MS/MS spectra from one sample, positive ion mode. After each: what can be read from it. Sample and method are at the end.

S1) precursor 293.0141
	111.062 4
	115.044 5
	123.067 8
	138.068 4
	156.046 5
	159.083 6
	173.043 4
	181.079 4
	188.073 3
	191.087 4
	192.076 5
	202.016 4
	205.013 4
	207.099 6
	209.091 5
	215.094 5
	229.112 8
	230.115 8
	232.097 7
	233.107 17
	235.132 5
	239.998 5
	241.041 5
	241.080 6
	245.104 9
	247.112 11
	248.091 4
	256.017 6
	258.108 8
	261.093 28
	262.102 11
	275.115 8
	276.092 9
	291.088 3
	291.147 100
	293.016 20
Tentative composition C9H10N4NaO2S2+. A better scan would help confirm this. Some main peaks are unassigned, so the spectrum may be mixed. Retention time: 131 s.

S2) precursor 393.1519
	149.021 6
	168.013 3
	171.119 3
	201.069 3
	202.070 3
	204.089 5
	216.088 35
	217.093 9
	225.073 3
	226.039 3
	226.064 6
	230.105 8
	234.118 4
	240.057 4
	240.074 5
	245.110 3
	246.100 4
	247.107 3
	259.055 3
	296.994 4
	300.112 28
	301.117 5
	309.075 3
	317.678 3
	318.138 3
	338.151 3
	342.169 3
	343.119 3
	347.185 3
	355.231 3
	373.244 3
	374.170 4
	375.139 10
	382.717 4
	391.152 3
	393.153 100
Tentative composition C16H21N6O6+. A better scan would help confirm this. Retention time: 136 s.

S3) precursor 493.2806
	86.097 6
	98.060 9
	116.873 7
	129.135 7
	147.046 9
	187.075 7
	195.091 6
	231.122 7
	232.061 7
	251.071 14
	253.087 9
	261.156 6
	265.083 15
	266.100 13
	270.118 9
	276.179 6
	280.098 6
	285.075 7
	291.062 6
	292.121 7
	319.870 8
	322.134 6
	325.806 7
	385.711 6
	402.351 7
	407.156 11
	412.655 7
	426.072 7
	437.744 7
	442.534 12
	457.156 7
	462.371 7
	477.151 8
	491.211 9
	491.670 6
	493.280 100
Tentative composition C28H37N4O4+. A better scan would help confirm this. Retention time: 140 s.

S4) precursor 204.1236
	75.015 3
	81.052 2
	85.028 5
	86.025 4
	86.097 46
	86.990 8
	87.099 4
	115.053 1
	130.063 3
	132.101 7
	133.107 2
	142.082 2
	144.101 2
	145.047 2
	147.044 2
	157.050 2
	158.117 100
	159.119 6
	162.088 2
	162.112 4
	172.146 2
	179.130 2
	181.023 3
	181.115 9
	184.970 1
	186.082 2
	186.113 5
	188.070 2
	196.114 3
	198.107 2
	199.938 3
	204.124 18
Ion formula C9H18NO4+; adduct and structure open. Class: Carboxylic acids and derivatives. A better scan would help confirm this. Confidence 0.98. Retention time: 144 s.
Fragment ions: 85.028: C4H5O2+ loss of C5H13NO2 | 86.097: C5H12N+ loss of C4H6O4 | 158.117: C8H16NO2+ loss of CH2O2 | 162.112: C7H16NO3+ loss of C2H2O | 186.113: C9H16NO3+ loss of H2O | 204.124: C9H18NO4+ precursor

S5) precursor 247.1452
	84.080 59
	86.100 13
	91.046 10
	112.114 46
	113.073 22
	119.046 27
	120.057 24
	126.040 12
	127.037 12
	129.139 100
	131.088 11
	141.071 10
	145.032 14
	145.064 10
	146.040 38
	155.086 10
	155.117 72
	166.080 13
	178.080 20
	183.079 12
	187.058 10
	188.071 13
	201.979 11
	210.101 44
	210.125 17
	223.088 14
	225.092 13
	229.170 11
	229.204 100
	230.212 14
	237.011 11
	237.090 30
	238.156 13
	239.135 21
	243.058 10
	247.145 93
Tentative composition C14H19N2O2+. A better scan would help confirm this. Some main peaks are unassigned, so the spectrum may be mixed. Retention time: 147 s.

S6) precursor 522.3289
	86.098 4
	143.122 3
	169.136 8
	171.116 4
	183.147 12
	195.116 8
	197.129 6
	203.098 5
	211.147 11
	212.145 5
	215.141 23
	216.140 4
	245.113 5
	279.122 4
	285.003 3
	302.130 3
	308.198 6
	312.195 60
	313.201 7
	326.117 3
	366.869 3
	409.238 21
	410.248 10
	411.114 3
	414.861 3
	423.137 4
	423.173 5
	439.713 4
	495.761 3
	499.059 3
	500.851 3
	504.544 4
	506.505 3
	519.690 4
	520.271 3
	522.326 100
Ion C26H44N5O6+, likely [M+H]+ of C26H43N5O6; structure open. Class: Polypeptides. A better scan would help confirm this. Confidence 0.93. Retention time: 147 s.
Fragment ions: 171.116: C13H15+ | 195.116: C15H15+ | 197.129: C10H17N2O2+ | 212.145: C15H18N+ | 215.141: C10H19N2O3+ | 216.140: C14H18NO+ | 245.113: C10H17N2O5+ | 308.198: C16H26N3O3+ | 409.238: C24H31N3O3+• | 522.326: C26H44N5O6+ precursor
Ranked candidates for C26H43N5O6 [M+H]+: CCC(C)C(N)C(=O)N1CCCC1C(=O)N1CCCC1C(=O)N1CCCC1C(=O)NC(C(=O)O)C(C)C (in silico), p=0.08 | CC(C)CC(N)C(=O)N1CCCC1C(=O)N1CCCC1C(=O)N1CCCC1C(=O)NC(C(=O)O)C(C)C (in silico), p=0.07 | other, p=0.85

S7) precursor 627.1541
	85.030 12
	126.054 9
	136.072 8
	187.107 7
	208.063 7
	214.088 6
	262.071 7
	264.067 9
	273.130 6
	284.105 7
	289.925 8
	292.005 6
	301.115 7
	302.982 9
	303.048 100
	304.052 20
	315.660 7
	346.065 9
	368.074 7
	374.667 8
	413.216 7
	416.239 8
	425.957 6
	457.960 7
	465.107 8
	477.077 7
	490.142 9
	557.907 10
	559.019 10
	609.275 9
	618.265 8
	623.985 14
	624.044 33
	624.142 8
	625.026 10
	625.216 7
Ion formula C27H31O17+; adduct and structure open. A better scan would help confirm this. Retention time: 154 s.

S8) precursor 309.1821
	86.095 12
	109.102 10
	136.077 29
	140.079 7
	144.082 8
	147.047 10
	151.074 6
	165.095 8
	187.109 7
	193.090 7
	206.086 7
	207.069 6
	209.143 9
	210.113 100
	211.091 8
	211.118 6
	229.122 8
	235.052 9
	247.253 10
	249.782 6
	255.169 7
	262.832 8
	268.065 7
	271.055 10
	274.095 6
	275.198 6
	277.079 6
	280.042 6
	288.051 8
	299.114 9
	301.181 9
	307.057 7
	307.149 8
Ion C16H25N2O4+, likely [M+H]+ of C16H24N2O4; structure open. Confidence 0.82. Retention time: 155 s.
Fragment ions: 109.102: C8H13+ | 136.077: C8H10NO+ loss of C8H15NO3 | 144.082: C10H10N+ loss of C6H15NO4 | 187.109: C8H15N2O3+ loss of C8H10O | 210.113: C11H16NO3+ loss of C5H9NO | 229.122: C15H17O2+ loss of CH8N2O2 | 255.169: C13H23N2O3+ loss of C3H2O
Ranked candidates for C16H24N2O4 [M+H]+: CCCC(N)C(=O)NC(Cc1ccc(O)cc1)C(=O)OCC, p=0.14 | COC(=O)C(Cc1ccc(O)cc1)NC(=O)C(N)CC(C)C, p=0.03 | COC(=O)C(NC(=O)C(N)C(C)C)C(C)c1ccc(O)cc1, p=0.03 | other, p=0.80

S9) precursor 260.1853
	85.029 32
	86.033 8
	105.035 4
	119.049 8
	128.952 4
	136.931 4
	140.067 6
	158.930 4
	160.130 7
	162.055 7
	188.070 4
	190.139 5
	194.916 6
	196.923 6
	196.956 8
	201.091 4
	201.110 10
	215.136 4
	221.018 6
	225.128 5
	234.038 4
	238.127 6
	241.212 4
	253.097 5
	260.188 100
Ion formula C13H26NO4+; adduct and structure open. A better scan would help confirm this. Retention time: 156 s.

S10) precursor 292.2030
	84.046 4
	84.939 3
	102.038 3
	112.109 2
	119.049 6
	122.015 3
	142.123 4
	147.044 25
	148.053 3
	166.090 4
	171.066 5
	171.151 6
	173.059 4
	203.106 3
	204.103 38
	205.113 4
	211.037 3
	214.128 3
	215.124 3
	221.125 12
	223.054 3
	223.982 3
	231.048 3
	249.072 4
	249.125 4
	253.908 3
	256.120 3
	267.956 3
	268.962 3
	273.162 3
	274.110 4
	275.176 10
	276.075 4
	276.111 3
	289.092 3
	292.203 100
Tentative composition C16H26N3O2+. Confidence 0.55. Retention time: 167 s.
Fragment ions: 84.046: C4H6NO+ | 119.049: C8H7O+ loss of C8H19N3O | 142.123: C8H16NO+ loss of C8H10N2O | 147.044: C9H7O2+ loss of C7H19N3 | 204.103: C12H14NO2+ loss of C4H12N2 | 275.176: C16H23N2O2+ loss of NH3 | 292.203: C16H26N3O2+ precursor
Ranked candidates for C16H25N3O2 [M+H]+: NCCCCNCCCNC(=O)C=Cc1ccc(O)cc1 (in silico), p=0.06 | CC(=O)c1cccc(C(=O)NCCCNCCCCN)c1 (in silico), p=0.04 | p-Coumaroyl spermidine, NCCCNCCCCNC(=O)C=Cc1ccc(O)cc1, p=0.04 | NCCCCNCCCNC(=O)C=Cc1cccc(O)c1 (in silico), p=0.03 | other, p=0.83

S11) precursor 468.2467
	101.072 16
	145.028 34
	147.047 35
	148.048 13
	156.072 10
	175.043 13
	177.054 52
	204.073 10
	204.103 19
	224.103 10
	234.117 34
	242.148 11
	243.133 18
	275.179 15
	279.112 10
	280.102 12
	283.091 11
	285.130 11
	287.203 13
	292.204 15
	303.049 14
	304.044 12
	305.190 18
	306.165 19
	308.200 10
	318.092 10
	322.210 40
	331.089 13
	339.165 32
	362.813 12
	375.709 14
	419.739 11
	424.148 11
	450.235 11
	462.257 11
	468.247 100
Neutral losses: H2O to 450.235. Fragments with one fitting formula: 101.072 C4H9N2O+. No formula scored well. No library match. Retention time: 167 s.

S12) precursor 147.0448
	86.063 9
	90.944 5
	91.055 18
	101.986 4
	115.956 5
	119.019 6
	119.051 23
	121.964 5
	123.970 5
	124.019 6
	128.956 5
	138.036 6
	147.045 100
Ion formula C9H7O2+; adduct and structure open. Retention time: 168 s.

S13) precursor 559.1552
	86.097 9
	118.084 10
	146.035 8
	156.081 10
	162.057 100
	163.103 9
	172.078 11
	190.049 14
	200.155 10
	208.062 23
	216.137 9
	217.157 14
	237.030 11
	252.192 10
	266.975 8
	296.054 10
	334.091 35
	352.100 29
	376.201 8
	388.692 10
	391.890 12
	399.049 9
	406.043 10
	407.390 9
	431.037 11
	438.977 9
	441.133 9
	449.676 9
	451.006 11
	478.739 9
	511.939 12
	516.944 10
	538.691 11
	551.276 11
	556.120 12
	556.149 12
Fragments with one fitting formula: 156.081 C11H10N+, 86.097 C5H12N+. No formula scored well. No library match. Retention time: 169 s.

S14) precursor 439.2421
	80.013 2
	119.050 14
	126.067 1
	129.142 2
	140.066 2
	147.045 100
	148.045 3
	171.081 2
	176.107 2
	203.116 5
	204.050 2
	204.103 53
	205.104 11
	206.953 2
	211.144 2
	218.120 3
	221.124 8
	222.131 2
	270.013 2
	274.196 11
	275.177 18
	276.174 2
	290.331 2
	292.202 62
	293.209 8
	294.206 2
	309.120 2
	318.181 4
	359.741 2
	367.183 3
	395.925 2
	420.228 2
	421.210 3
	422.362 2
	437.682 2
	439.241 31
[M+H]+ of C25H31N3O4; probably Dicoumaroyl Spermidine, O=C(C=Cc1ccc(O)cc1)NCCCCNCCCNC(=O)C=Cc1ccc(O)cc1 or a near isomer. What was isolated is the M+1 isotope of that ion. Confidence 0.74. Retention time: 169 s.

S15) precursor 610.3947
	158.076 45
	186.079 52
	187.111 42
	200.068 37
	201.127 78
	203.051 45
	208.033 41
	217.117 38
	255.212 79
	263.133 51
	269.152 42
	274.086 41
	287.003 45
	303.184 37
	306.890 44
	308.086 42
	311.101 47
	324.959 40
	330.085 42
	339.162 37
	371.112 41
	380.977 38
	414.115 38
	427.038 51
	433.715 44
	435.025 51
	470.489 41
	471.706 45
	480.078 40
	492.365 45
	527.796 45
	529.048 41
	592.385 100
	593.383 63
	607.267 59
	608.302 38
Tentative composition C33H56NO9+. A better scan would help confirm this. Some main peaks are unassigned, so the spectrum may be mixed. Retention time: 169 s.

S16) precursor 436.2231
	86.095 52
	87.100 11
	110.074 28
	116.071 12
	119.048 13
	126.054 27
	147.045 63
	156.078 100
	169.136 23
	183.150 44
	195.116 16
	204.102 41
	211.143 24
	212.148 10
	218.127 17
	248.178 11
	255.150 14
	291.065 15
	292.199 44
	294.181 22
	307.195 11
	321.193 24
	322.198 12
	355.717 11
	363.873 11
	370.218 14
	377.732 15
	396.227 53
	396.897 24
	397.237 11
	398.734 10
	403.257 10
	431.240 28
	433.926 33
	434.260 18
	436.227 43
Ion formula C25H30N3O4+; adduct and structure open. A better scan would help confirm this. Confidence 0.92. Retention time: 170 s.
Fragment ions: 116.071: C5H10NO2+ | 119.048: C6H5N3+• | 147.045: C9H7O2+ | 156.078: C6H10N3O2+ | 183.150: C10H19N2O+ | 204.102: C12H14NO2+ | 255.150: C16H19N2O+ loss of C9H11NO3 | 291.065: C18H11O4+ loss of C7H19N3 | 294.181: C15H24N3O3+ loss of C10H6O | 307.195: C21H25NO+• | 436.227: C25H30N3O4+ precursor
Ranked candidates for C25H29N3O4 [M+H]+: Cadabicine, O=C1C=Cc2ccc(O)c(c2)Oc2ccc(cc2)C=CC(=O)NCCCNCCCCN1, p=0.07 | O=C1C=Cc2ccc(cc2)Oc2cc(ccc2O)C=CC(=O)NCCCNCCCCN1 (in silico), p=0.04 | other, p=0.89

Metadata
Organism or sample type: Homo sapiens
Instrument: impact
Study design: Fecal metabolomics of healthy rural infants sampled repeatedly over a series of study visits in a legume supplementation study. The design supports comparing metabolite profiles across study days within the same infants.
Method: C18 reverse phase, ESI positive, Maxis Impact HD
Time: day 2
Clinical group: healthy
Extract: ethanol-water (9:1)
Material: feces
Dataset: Malawi Legume Study
